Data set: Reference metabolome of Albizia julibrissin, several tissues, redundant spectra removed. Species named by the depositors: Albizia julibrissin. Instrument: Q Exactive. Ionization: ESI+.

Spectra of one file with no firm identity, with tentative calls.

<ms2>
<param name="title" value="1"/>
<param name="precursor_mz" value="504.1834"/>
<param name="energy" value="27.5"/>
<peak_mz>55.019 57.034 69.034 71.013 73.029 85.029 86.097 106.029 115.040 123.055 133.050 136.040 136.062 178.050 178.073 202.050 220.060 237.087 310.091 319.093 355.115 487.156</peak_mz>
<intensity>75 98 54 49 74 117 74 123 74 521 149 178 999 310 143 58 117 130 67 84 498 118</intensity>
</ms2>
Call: Ranked ion formulas (unconfirmed): C21H26N7O8+ (score 0.44, explains 82%). Neutral losses: NH3 to 487.156. Low-mass fragments fit 136.062 C5H6N5+, 133.050 C5H9O4+, 123.055 C6H7N2O+.

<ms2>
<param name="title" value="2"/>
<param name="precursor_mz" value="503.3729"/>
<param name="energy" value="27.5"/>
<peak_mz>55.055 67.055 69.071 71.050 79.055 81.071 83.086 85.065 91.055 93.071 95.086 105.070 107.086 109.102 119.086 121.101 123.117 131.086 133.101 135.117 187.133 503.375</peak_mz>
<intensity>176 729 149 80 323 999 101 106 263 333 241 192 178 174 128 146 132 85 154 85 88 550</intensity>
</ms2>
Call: Main product ions: 95.086 C7H11+, 93.071 C7H9+, 91.055 C7H7+, 81.071 C6H9+, 79.055 C6H7+, 67.055 C5H7+. Ion formula probably C31H51O5+. Estimated probability 0.77.

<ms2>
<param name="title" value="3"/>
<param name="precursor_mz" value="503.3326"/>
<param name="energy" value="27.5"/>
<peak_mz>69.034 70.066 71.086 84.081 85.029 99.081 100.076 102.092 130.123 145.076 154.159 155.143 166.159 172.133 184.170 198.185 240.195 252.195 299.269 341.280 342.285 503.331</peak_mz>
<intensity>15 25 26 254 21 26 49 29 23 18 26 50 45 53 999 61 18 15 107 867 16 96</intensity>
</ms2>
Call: Ion formula probably C25H47N2O8+. Estimated probability 0.83.

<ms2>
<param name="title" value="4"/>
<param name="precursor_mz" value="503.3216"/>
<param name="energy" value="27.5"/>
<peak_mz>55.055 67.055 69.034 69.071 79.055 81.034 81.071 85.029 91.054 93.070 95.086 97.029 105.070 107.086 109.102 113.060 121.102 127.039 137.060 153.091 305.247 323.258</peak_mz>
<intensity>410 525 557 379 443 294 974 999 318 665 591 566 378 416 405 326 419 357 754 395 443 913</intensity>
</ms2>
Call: Neutral losses: C6H12O6 to 323.258. Low-mass fragments fit 97.029 C5H5O2+, 95.086 C7H11+, 93.070 C7H9+.

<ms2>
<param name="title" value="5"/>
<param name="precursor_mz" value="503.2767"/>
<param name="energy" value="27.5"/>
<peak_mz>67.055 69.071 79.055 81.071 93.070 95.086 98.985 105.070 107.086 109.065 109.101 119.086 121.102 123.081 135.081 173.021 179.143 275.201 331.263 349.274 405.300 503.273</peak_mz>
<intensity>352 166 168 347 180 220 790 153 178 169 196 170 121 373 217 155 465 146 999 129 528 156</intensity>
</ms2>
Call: Ion formula probably C25H44O8P+. Estimated probability 0.56.

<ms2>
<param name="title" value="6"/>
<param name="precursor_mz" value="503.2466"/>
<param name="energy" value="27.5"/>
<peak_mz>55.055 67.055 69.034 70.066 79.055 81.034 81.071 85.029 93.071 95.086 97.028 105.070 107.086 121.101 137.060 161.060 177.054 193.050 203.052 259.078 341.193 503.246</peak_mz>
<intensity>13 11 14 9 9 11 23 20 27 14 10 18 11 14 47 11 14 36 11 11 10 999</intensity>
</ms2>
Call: Low-mass fragments fit 137.060 C8H9O2+, 105.070 C8H9+, 85.029 C4H5O2+.

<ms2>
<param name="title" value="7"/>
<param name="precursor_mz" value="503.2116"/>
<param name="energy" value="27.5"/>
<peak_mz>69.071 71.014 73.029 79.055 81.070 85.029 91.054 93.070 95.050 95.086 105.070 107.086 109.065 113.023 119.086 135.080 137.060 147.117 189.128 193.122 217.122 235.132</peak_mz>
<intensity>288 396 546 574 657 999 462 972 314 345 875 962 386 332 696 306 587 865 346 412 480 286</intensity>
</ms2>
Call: Low-mass fragments fit 107.086 C8H11+, 105.070 C8H9+, 93.070 C7H9+.

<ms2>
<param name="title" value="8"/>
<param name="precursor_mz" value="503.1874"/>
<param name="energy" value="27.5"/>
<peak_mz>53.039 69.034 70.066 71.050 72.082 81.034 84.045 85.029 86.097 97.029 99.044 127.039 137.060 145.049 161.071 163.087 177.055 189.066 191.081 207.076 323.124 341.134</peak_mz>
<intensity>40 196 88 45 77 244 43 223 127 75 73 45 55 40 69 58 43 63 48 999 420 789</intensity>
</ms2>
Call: Peaks explained: 341.134 C15H21N2O7+, 323.124 C15H19N2O6+, 207.076 C10H11N2O3+. C21H31N2O12+; most likely C21H30N2O12 as [M+H]+. No structure assigned. Estimated probability 0.90.

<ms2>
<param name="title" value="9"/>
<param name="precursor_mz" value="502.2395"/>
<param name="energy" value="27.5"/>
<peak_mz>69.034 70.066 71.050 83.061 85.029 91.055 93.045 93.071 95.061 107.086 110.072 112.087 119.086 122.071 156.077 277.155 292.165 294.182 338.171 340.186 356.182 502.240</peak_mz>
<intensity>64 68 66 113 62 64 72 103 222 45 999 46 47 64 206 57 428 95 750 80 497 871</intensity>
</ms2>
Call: Ranked ion formulas (unconfirmed): C22H36N3O10+ (score 0.41, explains 79%). Neutral losses: C6H10O4 to 356.182. Low-mass fragments fit 156.077 C6H10N3O2+, 110.072 C5H8N3+, 95.061 C5H7N2+.

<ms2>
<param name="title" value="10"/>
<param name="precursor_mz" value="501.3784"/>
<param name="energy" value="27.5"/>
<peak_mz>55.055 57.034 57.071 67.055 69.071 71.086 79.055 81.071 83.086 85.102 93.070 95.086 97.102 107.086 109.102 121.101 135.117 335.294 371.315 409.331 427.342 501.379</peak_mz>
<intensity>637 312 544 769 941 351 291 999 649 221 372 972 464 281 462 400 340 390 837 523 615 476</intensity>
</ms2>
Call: Low-mass fragments fit 109.102 C8H13+, 97.102 C7H13+, 95.086 C7H11+.

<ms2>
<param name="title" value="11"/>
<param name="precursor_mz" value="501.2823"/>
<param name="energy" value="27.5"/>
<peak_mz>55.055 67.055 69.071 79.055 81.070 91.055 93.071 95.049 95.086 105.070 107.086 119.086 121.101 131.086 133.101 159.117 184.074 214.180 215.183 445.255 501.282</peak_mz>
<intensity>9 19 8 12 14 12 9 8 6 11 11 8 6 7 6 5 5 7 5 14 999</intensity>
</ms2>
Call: Ion formula probably C27H42NaO7+. Estimated probability 0.51.

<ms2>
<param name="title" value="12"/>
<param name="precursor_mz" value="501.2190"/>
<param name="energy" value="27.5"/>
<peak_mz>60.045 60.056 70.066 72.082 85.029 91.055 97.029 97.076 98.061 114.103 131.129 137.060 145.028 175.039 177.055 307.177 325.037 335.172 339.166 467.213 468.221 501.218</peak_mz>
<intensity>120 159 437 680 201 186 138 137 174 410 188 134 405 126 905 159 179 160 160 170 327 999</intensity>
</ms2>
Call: Neutral losses: C6H10O5 to 339.166. Low-mass fragments fit 131.129 C5H15N4+, 114.103 C5H12N3+, 91.055 C7H7+.

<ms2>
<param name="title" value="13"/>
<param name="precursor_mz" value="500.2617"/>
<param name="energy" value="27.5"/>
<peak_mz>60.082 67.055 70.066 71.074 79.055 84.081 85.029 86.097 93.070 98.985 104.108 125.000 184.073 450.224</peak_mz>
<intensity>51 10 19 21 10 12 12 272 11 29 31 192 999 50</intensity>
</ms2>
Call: Ranked ion formulas (unconfirmed): C26H39NNaO7+ (score 0.50, explains 57%).

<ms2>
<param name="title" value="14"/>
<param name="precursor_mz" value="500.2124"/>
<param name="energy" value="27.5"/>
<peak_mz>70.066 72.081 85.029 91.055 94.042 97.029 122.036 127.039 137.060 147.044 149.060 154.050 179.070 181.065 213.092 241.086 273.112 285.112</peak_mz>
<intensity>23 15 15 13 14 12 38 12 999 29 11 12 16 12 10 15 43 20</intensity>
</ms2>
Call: [M+NH4]+ of C23H30O11; a weak lead is COc1cc(C(CO)C(O)c2ccc(OC3OC(CO)C(O)C(O)C3O)c(OC)c2)ccc1O or something close to it. Estimated probability 0.50.
Ranked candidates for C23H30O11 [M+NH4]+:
Hovetrichoside A, COc1cc(C(CO)C(OC2OC(CO)C(O)C(O)C2O)c2ccc(O)c(OC)c2)ccc1O, p=0.12
COc1cc(C(CO)C(O)c2ccc(OC3OC(CO)C(O)C(O)C3O)c(OC)c2)ccc1O, p=0.11
something else, p=0.77

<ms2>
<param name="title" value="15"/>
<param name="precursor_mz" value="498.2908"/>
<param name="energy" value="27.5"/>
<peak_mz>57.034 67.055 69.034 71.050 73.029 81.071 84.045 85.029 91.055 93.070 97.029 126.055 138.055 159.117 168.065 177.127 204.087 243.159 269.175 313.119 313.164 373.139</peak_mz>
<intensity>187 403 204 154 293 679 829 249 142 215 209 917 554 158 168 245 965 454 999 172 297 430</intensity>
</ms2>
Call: Fragment formulas: 269.175 C15H25O4+, 204.087 C8H14NO5+. Ion formula probably C22H44NO11+. Estimated probability 0.83.

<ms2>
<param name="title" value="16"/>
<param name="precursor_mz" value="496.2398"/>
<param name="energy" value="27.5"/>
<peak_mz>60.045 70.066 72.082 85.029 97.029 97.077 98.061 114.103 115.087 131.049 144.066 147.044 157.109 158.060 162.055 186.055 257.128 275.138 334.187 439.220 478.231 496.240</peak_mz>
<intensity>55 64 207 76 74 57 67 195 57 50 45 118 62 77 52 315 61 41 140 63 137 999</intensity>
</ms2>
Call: Fragment formulas: 478.231 C22H32N5O7+, 334.187 C16H24N5O3+, 186.055 C11H8NO2+, 147.044 C9H7O2+, 114.103 C5H12N3+, 72.082 C4H10N+. Ion formula probably C22H34N5O8+. Estimated probability 0.55.

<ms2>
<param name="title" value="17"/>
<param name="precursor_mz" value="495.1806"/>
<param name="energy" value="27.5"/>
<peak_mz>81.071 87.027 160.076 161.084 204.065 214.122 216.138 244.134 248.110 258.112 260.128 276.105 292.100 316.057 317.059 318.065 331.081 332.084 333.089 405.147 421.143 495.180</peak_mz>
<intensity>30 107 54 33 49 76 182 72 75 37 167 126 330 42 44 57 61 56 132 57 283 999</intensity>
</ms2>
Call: Unknown.

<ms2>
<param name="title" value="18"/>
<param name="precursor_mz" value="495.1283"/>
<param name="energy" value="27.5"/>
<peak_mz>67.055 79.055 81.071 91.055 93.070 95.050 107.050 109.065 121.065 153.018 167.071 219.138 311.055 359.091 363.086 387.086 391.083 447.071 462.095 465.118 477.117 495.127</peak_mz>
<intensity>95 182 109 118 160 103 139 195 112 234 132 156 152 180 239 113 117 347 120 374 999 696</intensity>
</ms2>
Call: Peaks explained: 465.118 C25H21O9+, 447.071 C24H15O9+, 363.086 C21H15O6+, 153.018 C7H5O4+. C26H23O10+; most likely C26H22O10 as [M+H]+. No structure assigned. Estimated probability 0.96.

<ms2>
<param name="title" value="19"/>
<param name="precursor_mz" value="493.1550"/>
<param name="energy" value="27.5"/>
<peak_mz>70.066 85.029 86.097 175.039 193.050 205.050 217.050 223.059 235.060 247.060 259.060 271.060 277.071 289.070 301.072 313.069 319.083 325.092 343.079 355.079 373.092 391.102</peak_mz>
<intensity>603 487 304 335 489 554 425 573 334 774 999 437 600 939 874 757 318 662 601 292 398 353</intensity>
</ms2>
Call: Low-mass fragments fit 85.029 C4H5O2+.

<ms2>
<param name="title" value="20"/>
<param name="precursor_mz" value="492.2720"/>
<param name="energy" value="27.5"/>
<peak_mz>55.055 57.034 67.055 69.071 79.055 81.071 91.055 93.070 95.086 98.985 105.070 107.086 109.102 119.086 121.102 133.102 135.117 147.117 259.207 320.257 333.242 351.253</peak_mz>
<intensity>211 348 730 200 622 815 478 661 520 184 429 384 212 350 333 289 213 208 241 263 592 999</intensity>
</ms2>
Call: Tentatively the lipid LPE 18:3;O (C23H42NO8P, [M+H]+). Estimated probability 0.77.

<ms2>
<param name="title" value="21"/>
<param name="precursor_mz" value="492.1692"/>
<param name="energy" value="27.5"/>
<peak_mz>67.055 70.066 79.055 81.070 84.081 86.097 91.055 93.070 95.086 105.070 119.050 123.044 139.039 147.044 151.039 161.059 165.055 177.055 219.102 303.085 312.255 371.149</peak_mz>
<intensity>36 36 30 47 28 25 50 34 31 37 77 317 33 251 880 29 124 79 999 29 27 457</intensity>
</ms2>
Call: Ranked ion formulas (unconfirmed): C24H30NO8S+ (score 0.16, explains 84%). Low-mass fragments fit 123.044 C7H7O2+.

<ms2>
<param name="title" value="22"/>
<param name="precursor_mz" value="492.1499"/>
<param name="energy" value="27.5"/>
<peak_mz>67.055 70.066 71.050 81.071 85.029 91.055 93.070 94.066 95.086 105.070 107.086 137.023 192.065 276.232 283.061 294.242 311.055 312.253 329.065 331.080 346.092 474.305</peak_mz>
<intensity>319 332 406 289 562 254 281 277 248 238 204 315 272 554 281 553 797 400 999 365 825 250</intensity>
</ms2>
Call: C23H26NO11+; most likely C23H25NO11 as [M+H]+. No structure assigned. Estimated probability 0.84.
